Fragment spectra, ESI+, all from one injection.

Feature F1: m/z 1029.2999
89.0605;15% C4H9O2+, 129.0528;9% C4H10NaO3+, 149.0232;64% C8H5O3+, 193.0494;84% C10H9O4+, 281.1034;10% C14H17O6+, 321.0954;13%
347.1111;10%, 365.1194;21% C16H22NaO8+, 557.1627;10%, 1029.2980;100% C50H54NaO22+ precursor
Annotation: Ion formula probably C50H54NaO22+. Another ion of the same compound would help confirm this. Estimated probability 0.71. RT = 6.3 min

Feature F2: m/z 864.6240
75.0447;55% C3H7O2+, 97.0652;28% C6H9O+, 99.0808;34% C6H11O+, 113.0599;39% C6H9O2+, 115.0756;100% C6H11O2+, 117.0912;82% C6H13O2+
133.0859;89% C6H13O3+, 173.1171;74% C9H17O3+, 175.1328;28% C9H19O3+, 191.1276;48% C9H19O4+
Annotation: C42H90NO16+; most likely C42H86O16 as [M+NH4]+. No structure assigned. Estimated probability 0.74. RT = 6.3 min

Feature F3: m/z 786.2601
87.0446;100% C4H7O2+, 89.0602;8% C4H9O2+, 131.0703;15% C6H11O3+, 149.0233;30% C8H5O3+, 193.0495;84% C10H9O4+, 237.0755;10% C12H13O5+
281.1016;8% C14H17O6+, 323.1122;21% C16H19O7+, 429.1174;7% C22H21O9+, 473.1439;5% C24H25O10+
Annotation: Ion formula probably C38H44NO17+. Estimated probability 0.60. RT = 6.4 min.
Chance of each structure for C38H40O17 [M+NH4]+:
CC(=O)OCCOCCOC(=O)c1ccccc1C(=O)OCCOCCOC(=O)c1ccccc1C(=O)OCCOCCOC(=O)c1ccccc1C(=O)O (in silico) (16%)
other (84%)

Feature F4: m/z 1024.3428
89.0602;36% C4H9O2+, 133.0860;14% C6H13O3+, 149.0233;100% C8H5O3+, 193.0495;94% C10H9O4+, 237.0756;40% C12H13O5+, 281.1018;53% C14H17O6+
325.1278;3%, 429.1188;3%, 473.1439;19% C24H25O10+, 517.1704;8% C26H29O11+
Annotation: C50H58NO22+; most likely C50H54O22 as [M+NH4]+. No structure assigned. Estimated probability 0.72. RT = 6.4 min.
Chance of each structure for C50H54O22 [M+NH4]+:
O=C(OCCO)c1ccccc1C(=O)OCCOCCOC(=O)c1ccccc1C(=O)OCCOCCOC(=O)c1ccccc1C(=O)OCCOCCOC(=O)c1ccccc1C(=O)OCCOCCO (in silico) (6%)
O=C(O)c1ccccc1C(=O)OCCOCCOC(=O)c1ccccc1C(=O)OCCOCCOC(=O)c1ccccc1C(=O)OCCOCCOC(=O)c1ccccc1C(=O)OCCOCCOCCO (in silico) (6%)
other (88%)

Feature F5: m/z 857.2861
87.0446;100% C4H7O2+, 89.0602;14% C4H9O2+, 109.0287;20% C6H5O2+, 131.0704;12% C6H11O3+, 149.0233;43% C8H5O3+, 193.0495;36% C10H9O4+
237.0755;10% C12H13O5+, 281.1021;14% C14H17O6+, 323.1122;23% C16H19O7+, 473.1440;8% C24H25O10+
Annotation: Ion formula probably C42H49O19+. Another ion of the same compound would help confirm this. Estimated probability 0.78. RT = 6.4 min

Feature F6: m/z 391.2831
145.1011;31% C11H13+, 149.1324;11% C11H17+, 177.0909;28% C11H13O2+, 191.1065;21% C12H15O2+, 261.1847;79% C17H25O2+ loss of C7H14O2, 309.2573;75% C23H33+ loss of CH6O4
337.2523;19% C24H33O+ loss of 3 H2O, 355.2628;50% C24H35O2+ loss of 2 H2O, 373.2735;22% C24H37O3+ loss of H2O, 374.2497;100%
Annotation: Composition C24H39O4+; not identified further. Likely class: Steroids and steroid derivatives. A better scan would help confirm this. Estimated probability 0.95. RT = 6.4 min

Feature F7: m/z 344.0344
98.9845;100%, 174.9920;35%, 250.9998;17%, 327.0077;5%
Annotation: C9H22Cl3NO4P+; most likely C9H18Cl3O4P as [M+NH4]+. No structure assigned. RT = 6.4 min

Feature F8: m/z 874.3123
87.0446;100% C4H7O2+, 89.0602;16% C4H9O2+, 131.0703;14% C6H11O3+, 149.0233;46% C8H5O3+, 193.0495;32% C10H9O4+, 237.0755;8% C12H13O5+
281.1017;13% C14H17O6+, 323.1123;28% C16H19O7+, 473.1440;13% C24H25O10+, 559.1806;8% C28H31O12+
Annotation: C42H52NO19+; most likely C42H48O19 as [M+NH4]+. No structure assigned. Estimated probability 0.80. RT = 6.4 min.
Chance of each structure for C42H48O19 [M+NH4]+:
CC(=O)OCCOCCOC(=O)c1ccccc1C(=O)OCCOCCOC(=O)c1ccccc1C(=O)OCCOCCOC(=O)c1ccccc1C(=O)OCCOCCO (in silico) (15%)
CC(=O)OCCOCCOCCOC(=O)c1ccccc1C(=O)OCCOCCOC(=O)c1ccccc1C(=O)OCCOCCOC(=O)c1ccccc1C(=O)OCCO (in silico) (3%)
other (82%)

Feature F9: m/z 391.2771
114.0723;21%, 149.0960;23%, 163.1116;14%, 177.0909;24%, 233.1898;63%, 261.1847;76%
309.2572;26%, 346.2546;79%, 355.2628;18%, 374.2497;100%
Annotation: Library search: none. No confident formula. Losses from the precursor: NH3 to 374.2497, CH3NO to 346.2546. RT = 6.4 min

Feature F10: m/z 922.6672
75.0447;47% C3H7O2+, 97.0652;28% C6H9O+, 99.0808;36% C6H11O+, 113.0600;35% C6H9O2+, 115.0756;100% C6H11O2+, 117.0912;83% C6H13O2+
133.0860;80% C6H13O3+, 173.1172;65% C9H17O3+, 175.1328;28% C9H19O3+, 191.1277;42% C9H19O4+
Annotation: Ion formula probably C45H96NO17+. Estimated probability 0.58. RT = 6.4 min

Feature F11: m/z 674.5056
85.0653;20% C5H9O+, 99.0809;59% C6H11O+, 115.0757;38% C6H11O2+, 117.0912;100% C6H13O2+, 127.1120;16% C8H15O+, 149.0233;22% C8H5O3+
155.1065;16% C9H15O2+, 157.1222;26% C9H17O2+, 175.1329;45% C9H19O3+, 215.1640;22% C12H23O3+
Annotation: Tentatively PPG (11), CC(O)COC(C)COC(C)COC(C)COC(C)COC(C)COC(C)COC(C)COC(C)COC(C)COC(C)CO (C33H68O12, [M+NH4]+). A better scan would help confirm this. Estimated probability 0.52. RT = 6.4 min.
Chance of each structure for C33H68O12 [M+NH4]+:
PPG (11), CC(O)COC(C)COC(C)COC(C)COC(C)COC(C)COC(C)COC(C)COC(C)COC(C)COC(C)CO (52%)
other (48%)

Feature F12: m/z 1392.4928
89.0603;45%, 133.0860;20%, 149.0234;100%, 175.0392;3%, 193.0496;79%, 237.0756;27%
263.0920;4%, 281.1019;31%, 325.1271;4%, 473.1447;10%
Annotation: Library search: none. No confident formula. Low-mass fragments fit 133.0860 C6H13O3+, 89.0603 C4H9O2+. Possible markers: 133.0860 (polyethylene glycol unit), 89.0603 (polyethylene glycol unit). RT = 6.5 min

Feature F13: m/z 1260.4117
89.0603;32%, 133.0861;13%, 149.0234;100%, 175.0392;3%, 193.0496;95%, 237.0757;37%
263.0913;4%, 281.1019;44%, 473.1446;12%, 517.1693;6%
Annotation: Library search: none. No confident formula. Low-mass fragments fit 133.0861 C6H13O3+, 89.0603 C4H9O2+. Possible markers: 89.0603 (polyethylene glycol unit). RT = 6.5 min

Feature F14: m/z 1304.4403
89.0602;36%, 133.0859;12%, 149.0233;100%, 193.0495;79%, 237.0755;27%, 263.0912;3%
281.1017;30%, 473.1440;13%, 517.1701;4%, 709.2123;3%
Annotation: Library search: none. No confident formula. Low-mass fragments fit 133.0859 C6H13O3+, 89.0602 C4H9O2+. Possible markers: 89.0602 (polyethylene glycol unit). RT = 6.5 min

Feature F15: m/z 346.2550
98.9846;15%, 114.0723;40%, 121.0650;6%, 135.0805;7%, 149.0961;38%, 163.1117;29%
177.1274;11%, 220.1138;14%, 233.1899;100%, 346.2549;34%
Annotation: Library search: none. No confident formula. Low-mass fragments fit 135.0805 C9H11O+, 121.0650 C8H9O+. RT = 6.5 min

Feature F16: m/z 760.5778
85.0653;17% C5H9O+, 99.0808;56% C6H11O+, 115.0756;33% C6H11O2+, 117.0912;97% C6H13O2+, 155.1066;13% C9H15O2+, 157.1222;26% C9H17O2+
175.1329;42% C9H19O3+, 215.1641;17% C12H23O3+, 233.1744;17% C12H25O4+, 368.2369;100%
Annotation: Ion formula probably C38H82NO13+. This spectrum alone may not be enough to confirm it. Estimated probability 0.61. RT = 6.5 min.
Chance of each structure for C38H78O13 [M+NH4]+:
CCCCCCCCCCCCCCOCCOCCOCCOCCOCCOCCOCCOCCOCCOCCOCCOCCO (26%)
other (74%)

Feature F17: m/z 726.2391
89.0602;36% C4H9O2+, 133.0859;15% C6H13O3+, 149.0232;96% C8H5O3+, 193.0495;100% C10H9O4+, 237.0755;40% C12H13O5+, 263.0911;5% C14H15O5+
281.1017;44% C14H17O6+, 473.1439;10% C24H25O10+, 517.1705;9% C26H29O11+, 709.2120;20% C36H37O15+ loss of NH3
Annotation: C36H40NO15+; most likely C36H36O15 as [M+NH4]+. No structure assigned. Likely class: Carboxylic acids and derivatives. Estimated probability 0.84. RT = 6.5 min.
Chance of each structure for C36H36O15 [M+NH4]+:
O=C1OCCOCCOC(=O)c2ccccc2C(=O)OCCOCCOC(=O)c2ccccc2C(=O)OCCOCCOC(=O)c2ccccc21 (in silico) (9%)
O=C1OCCOCCOCCOC(=O)c2ccccc2C(=O)OCCOC(=O)c2ccccc2C(=O)OCCOCCOC(=O)c2ccccc21 (in silico) (4%)
other (87%)

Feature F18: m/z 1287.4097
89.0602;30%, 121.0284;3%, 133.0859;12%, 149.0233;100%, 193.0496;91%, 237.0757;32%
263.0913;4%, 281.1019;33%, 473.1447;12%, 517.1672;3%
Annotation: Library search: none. No confident formula. Low-mass fragments fit 133.0859 C6H13O3+, 89.0602 C4H9O2+. Possible markers: 89.0602 (polyethylene glycol unit). RT = 6.5 min

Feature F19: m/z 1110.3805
87.0446;100% C4H7O2+, 89.0602;15% C4H9O2+, 131.0703;11% C6H11O3+, 149.0233;47% C8H5O3+, 193.0495;41% C10H9O4+, 237.0755;11% C12H13O5+
281.1017;15% C14H17O6+, 323.1122;25% C16H19O7+, 473.1440;8% C24H25O10+, 559.1812;10%
Annotation: Ion formula probably C54H64NO24+. Estimated probability 0.70. RT = 6.5 min.
Chance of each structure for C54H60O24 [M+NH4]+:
CC(=O)OCCOCCOC(=O)c1ccccc1C(=O)OCCOCCOC(=O)c1ccccc1C(=O)OCCOCCOC(=O)c1ccccc1C(=O)OCCOCCOC(=O)c1ccccc1C(=O)OCCOCCO (in silico) (16%)
other (84%)

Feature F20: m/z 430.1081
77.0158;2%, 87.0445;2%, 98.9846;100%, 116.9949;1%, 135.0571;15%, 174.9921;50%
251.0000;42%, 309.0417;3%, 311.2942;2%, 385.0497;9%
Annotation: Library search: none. Tentative formulas, best first: C12H26NNaO12P+ (score 0.29, explains 96%). RT = 6.5 min

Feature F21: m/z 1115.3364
87.0445;11% C4H7O2+, 129.0526;15% C4H10NaO3+, 277.0683;11% C12H14NaO6+, 347.1097;16% C16H20NaO7+, 365.1210;40% C16H22NaO8+, 407.1302;18% C18H24NaO9+
583.1778;13%, 601.1849;9%, 643.1969;7%, 1115.3381;100% C54H60NaO24+ precursor
Annotation: C54H60NaO24+; most likely C54H60O24 as [M+Na]+. No structure assigned. Estimated probability 0.87. RT = 6.5 min.
Chance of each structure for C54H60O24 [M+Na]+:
CC(=O)OCCOCCOC(=O)c1ccccc1C(=O)OCCOCCOC(=O)c1ccccc1C(=O)OCCOCCOC(=O)c1ccccc1C(=O)OCCOCCOC(=O)c1ccccc1C(=O)OCCOCCO (in silico) (16%)
other (84%)

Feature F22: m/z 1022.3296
87.0446;100% C4H7O2+, 89.0602;9% C4H9O2+, 131.0703;12% C6H11O3+, 149.0233;37% C8H5O3+, 193.0495;79% C10H9O4+, 237.0756;11% C12H13O5+
281.1015;16% C14H17O6+, 323.1122;26% C16H19O7+, 429.1176;7% C22H21O9+, 559.1810;8%
Annotation: Ion formula probably C50H56NO22+. Estimated probability 0.61. RT = 6.5 min.
Chance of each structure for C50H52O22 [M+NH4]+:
CC(=O)OCCOCCOC(=O)c1ccccc1C(=O)OCCOCCOC(=O)c1ccccc1C(=O)OCCOCCOC(=O)c1ccccc1C(=O)OCCOCCOC(=O)c1ccccc1C(=O)O (in silico) (19%)
other (81%)

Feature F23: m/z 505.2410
85.1017;3% C6H13+, 117.0548;2% C5H9O3+, 129.0523;9% C4H10NaO3+, 131.0704;2% C6H11O3+, 137.1326;2% C10H17+, 155.1430;2% C10H19O+
229.1798;35% C13H25O3+, 277.0682;33% C12H14NaO6+, 358.2549;4%, 505.2408;100% C25H38NaO9+ precursor
Annotation: C25H38NaO9+; most likely C25H38O9 as [M+Na]+. No structure assigned. Estimated probability 0.76. RT = 6.5 min.
Chance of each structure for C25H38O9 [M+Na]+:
CCCCCCCCCC(=O)OCC(O)COC(=O)c1ccccc1C(=O)OCCOCCO (in silico) (15%)
other (85%)

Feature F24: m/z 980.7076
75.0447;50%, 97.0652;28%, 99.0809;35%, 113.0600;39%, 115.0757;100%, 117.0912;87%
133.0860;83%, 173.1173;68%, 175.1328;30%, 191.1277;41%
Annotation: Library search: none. No confident formula. Low-mass fragments fit 173.1173 C9H17O3+, 133.0860 C6H13O3+, 117.0912 C6H13O2+, 115.0757 C6H11O2+, 113.0600 C6H9O2+, 99.0809 C6H11O+, 97.0652 C6H9O+, 75.0447 C3H7O2+. Possible markers: 133.0860 (polyethylene glycol unit). RT = 6.5 min

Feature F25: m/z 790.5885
85.0653;6% C5H9O+, 97.0652;6% C6H9O+, 99.0808;25% C6H11O+, 101.0965;8% C6H13O+, 115.0756;28% C6H11O2+, 117.0912;100% C6H13O2+
157.1223;11% C9H17O2+, 175.1328;43% C9H19O3+, 215.1641;7% C12H23O3+, 233.1746;14% C12H25O4+
Annotation: Likely CC(O)COC(C)COC(C)COC(C)COC(C)COC(C)COC(C)COC(C)COC(C)COC(C)COC(C)COC(C)COC(C)CO (C39H80O14, [M+NH4]+). Likely class: Organooxygen compounds. Estimated probability 0.75. RT = 6.6 min.
Chance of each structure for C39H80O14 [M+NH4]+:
CC(O)COC(C)COC(C)COC(C)COC(C)COC(C)COC(C)COC(C)COC(C)COC(C)COC(C)COC(C)COC(C)CO (75%)
other (25%)

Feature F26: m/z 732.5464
85.0653;19% C5H9O+, 99.0808;57% C6H11O+, 115.0756;40% C6H11O2+, 117.0912;100% C6H13O2+, 127.1119;14% C8H15O+, 155.1065;14% C9H15O2+
157.1223;27% C9H17O2+, 175.1329;46% C9H19O3+, 215.1641;16% C12H23O3+, 233.1746;17% C12H25O4+
Annotation: Tentatively PPG (12), CC(O)COC(C)COC(C)COC(C)COC(C)COC(C)COC(C)COC(C)COC(C)COC(C)COC(C)COC(C)CO (C36H74O13, [M+NH4]+). Likely class: Organooxygen compounds. Estimated probability 0.53. RT = 6.6 min.
Chance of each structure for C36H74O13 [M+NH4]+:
PPG (12), CC(O)COC(C)COC(C)COC(C)COC(C)COC(C)COC(C)COC(C)COC(C)COC(C)COC(C)COC(C)CO (53%)
other (47%)

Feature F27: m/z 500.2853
85.1017;9% C6H13+, 89.0602;11% C4H9O2+, 117.0547;2%, 149.0233;47% C8H5O3+, 199.1692;9% C12H23O2+, 223.0599;6% C11H11O5+
229.1797;100% C13H25O3+, 237.0755;2%, 377.1954;9%, 465.2481;10% C25H37O8+ loss of H2O + NH3
Annotation: C25H42NO9+; most likely C25H38O9 as [M+NH4]+. No structure assigned. Another ion of the same compound would help confirm this. Estimated probability 0.71. RT = 6.6 min

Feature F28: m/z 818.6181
81.0704;10% C6H9+, 85.0653;13% C5H9O+, 99.0808;50% C6H11O+, 115.0756;33% C6H11O2+, 117.0912;100% C6H13O2+, 127.1118;12% C8H15O+
157.1223;24% C9H17O2+, 175.1328;42% C9H19O3+, 215.1640;14% C12H23O3+, 233.1745;16% C12H25O4+
Annotation: Ion formula probably C41H88NO14+. Estimated probability 0.59. RT = 6.6 min

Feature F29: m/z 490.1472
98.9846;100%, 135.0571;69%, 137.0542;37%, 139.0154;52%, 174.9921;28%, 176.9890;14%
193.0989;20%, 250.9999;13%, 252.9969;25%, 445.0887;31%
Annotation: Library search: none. No confident formula. Losses from the precursor: C2H7N to 445.0887. RT = 6.6 min

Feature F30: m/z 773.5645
81.0705;13% C6H9+, 85.0654;15% C5H9O+, 97.0653;12% C6H9O+, 99.0809;52% C6H11O+, 115.0756;38% C6H11O2+, 117.0912;100% C6H13O2+
127.1118;10% C8H15O+, 155.1066;11% C9H15O2+, 157.1223;23% C9H17O2+, 175.1328;36% C9H19O3+
Annotation: Tentatively CC(O)COC(C)COC(C)COC(C)COC(C)COC(C)COC(C)COC(C)COC(C)COC(C)COC(C)COC(C)COC(C)CO (C39H80O14, [M+H]+). Likely class: Organooxygen compounds. Estimated probability 0.61. RT = 6.6 min.
Chance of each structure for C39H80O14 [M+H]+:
CC(O)COC(C)COC(C)COC(C)COC(C)COC(C)COC(C)COC(C)COC(C)COC(C)COC(C)COC(C)COC(C)CO (61%)
other (39%)

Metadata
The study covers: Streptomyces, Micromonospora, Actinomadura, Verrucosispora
Mass spectrometer: Q Exactive
Preparation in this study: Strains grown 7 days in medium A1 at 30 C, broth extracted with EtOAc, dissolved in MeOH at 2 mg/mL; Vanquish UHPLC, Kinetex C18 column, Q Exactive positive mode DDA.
Material: bacterial culture crude extract
Strain: PTE-002
Medium: medium A1
Method: Q Exactive, C18, positive mode
Extract: ethyl acetate
Time: 7 days
Title: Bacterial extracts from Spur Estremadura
